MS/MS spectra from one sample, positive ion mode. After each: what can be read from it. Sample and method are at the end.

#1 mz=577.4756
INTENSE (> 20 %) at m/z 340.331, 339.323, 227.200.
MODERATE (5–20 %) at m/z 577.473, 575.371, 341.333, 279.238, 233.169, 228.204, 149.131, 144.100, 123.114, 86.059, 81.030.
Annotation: Fragments with one fitting formula: 86.059 C4H8NO+. Formula: undetermined. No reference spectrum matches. Observed at 8.6 min.

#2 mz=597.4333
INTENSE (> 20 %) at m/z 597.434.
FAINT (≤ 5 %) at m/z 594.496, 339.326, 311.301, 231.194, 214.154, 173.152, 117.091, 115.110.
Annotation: Tentative composition C32H62NaO8+. Another ion of the same compound would help confirm this. Observed at 8.7 min.

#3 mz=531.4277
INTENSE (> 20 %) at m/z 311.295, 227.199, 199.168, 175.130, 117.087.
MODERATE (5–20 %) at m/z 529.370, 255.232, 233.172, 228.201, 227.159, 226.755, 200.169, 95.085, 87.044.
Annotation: Composition C30H59O7+; not identified further. This scan alone may not settle the call. Observed at 8.8 min.
Peak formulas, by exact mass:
- 311.295 C20H39O2+
- 255.232 C16H31O2+
- 227.199 C14H27O2+
- 199.168 C12H23O2+
- 95.085 C7H11+
- 87.044 C4H7O2+
Ranked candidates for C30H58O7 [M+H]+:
- 7% CCCCCCCCC(=O)OCC(C)OCC(C)OCC(C)OCC(C)OC(=O)CCCCCCCC
- 4% CC(C)CCCCCC(=O)OCC(C)OCC(C)OCC(C)OCC(C)OC(=O)CCCCCC(C)C
- 89% none of these

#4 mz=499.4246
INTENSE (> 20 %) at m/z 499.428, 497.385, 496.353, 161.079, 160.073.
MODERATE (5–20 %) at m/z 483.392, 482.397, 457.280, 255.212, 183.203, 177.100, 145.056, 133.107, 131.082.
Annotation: Composition C32H55N2O2+; not identified further. This scan alone may not settle the call. Much of the strong signal is not assigned to this ion. Observed at 8.6 min.

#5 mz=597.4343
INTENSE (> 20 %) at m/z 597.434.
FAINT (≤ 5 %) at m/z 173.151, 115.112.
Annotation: Tentative composition C32H62NaO8+. Another ion of the same compound would help confirm this. Observed at 8.7 min.
Peak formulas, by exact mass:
- 597.434 C32H62NaO8+ (precursor)
- 115.112 C7H15O+

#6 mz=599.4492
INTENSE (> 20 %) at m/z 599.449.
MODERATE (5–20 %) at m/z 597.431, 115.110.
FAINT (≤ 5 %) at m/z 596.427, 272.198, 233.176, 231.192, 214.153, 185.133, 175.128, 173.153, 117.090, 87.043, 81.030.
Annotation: Tentative composition C32H64NaO8+. Another ion of the same compound would help confirm this. Observed at 8.7 min.

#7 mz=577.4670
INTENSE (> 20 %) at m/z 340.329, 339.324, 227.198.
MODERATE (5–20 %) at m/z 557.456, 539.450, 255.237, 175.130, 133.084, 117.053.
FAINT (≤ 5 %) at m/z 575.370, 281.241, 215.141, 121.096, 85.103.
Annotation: Tentative composition C32H65O8+. This scan alone may not settle the call. Observed at 8.7 min.
Peak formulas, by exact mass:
- 339.324 C22H43O2+

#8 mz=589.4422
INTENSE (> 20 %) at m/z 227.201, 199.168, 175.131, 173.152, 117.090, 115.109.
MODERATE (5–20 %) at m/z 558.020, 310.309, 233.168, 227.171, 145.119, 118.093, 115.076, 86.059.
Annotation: Tentative composition C36H61O6+. This scan alone may not settle the call. Observed at 8.7 min.
Peak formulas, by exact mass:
- 227.201 C14H27O2+
- 199.168 C12H23O2+
- 175.131 C9H19O3+
- 173.152 C10H21O2+
- 117.090 C6H13O2+
- 115.076 C6H11O2+

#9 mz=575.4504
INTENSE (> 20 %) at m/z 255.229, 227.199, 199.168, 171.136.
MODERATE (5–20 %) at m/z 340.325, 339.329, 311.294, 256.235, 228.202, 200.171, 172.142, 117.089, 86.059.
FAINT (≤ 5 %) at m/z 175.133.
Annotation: Tentative composition C32H63O8+. This scan alone may not settle the call. Observed at 8.7 min.
Peak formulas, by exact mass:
- 311.294 C20H39O2+
- 227.199 C14H27O2+
- 199.168 C12H23O2+
- 175.133 C9H19O3+

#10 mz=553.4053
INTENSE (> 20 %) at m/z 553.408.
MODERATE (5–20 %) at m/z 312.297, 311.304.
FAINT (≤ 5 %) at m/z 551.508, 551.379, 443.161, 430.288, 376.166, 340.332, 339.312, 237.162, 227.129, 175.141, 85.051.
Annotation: Tentative composition C30H58NaO7+. This scan alone may not settle the call. Observed at 8.8 min.

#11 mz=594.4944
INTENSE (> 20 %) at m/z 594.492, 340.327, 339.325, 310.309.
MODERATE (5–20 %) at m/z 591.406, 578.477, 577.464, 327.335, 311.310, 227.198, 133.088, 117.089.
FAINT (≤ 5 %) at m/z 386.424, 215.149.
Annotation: Tentative composition C32H68NO8+. Another ion of the same compound would help confirm this. Observed at 8.7 min.

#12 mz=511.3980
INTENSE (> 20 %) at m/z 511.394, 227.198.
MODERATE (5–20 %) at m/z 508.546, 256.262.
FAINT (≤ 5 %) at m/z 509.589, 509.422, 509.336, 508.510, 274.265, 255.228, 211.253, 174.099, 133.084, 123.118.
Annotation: Tentative composition C28H56NaO6+. This scan alone may not settle the call. Observed at 8.7 min.

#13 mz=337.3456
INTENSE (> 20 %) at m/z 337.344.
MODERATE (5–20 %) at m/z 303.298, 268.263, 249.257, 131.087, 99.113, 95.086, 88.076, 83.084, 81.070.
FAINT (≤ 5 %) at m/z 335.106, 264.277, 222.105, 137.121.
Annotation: Tentative composition C23H45O+. This scan alone may not settle the call. Observed at 8.7 min.

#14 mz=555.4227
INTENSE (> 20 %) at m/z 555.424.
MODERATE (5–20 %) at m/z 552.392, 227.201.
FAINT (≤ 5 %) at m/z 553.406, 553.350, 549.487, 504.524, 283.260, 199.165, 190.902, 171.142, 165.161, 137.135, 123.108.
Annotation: Tentative composition C30H60NaO7+. Observed at 8.7 min.

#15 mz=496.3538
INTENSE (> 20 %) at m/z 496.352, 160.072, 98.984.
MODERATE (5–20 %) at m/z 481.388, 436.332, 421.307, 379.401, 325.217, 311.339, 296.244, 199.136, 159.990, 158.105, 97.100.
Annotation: Tentative composition C30H46N3O3+. Observed at 8.6 min.
Peak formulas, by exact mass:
- 496.352 C30H46N3O3+ (precursor)
- 436.332 C28H42N3O+ loss of C2H4O2
- 325.217 C22H29O2+ loss of C8H17N3O
- 160.072 C5H10N3O3+
- 97.100 C7H13+

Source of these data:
Source: Homo sapiens
MS platform: maXis impact HD
Run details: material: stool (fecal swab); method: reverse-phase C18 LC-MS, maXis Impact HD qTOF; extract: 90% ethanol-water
Dataset: American Gut Phase 1 - Metabolomics
